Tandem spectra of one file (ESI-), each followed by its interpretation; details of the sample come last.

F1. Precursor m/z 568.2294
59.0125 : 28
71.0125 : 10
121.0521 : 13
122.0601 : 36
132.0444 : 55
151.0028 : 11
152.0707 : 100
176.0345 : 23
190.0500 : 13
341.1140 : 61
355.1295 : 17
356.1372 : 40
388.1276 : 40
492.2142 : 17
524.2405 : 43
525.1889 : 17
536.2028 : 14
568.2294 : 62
Precursor loses CO2 to 524.2405. Low-mass fragments fit 121.0521 C5H5N4-. Formula: undetermined. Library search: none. Collision energy 27.5.

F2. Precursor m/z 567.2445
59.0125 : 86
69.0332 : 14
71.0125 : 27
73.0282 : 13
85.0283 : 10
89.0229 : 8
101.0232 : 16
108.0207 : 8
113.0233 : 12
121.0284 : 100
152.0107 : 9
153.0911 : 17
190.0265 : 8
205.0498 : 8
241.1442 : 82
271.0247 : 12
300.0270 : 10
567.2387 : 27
Ion C28H39O12-, likely [M-H]- of C28H40O12; structure open. Collision energy 27.5.

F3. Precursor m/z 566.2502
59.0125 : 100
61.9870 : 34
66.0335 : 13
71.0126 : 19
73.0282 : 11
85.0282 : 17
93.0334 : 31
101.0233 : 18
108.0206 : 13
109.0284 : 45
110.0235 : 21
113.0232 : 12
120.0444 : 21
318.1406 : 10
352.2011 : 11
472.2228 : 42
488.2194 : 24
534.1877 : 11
Low-mass fragments fit 108.0206 C4H2N3O-. Formula: undetermined. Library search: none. Collision energy 27.5.

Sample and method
Species named by the depositors: Citrus trifoliata
Mass spectrometer: Q Exactive
Study: Reference metabolome of Citrus trifoliata, several tissues, redundant spectra removed
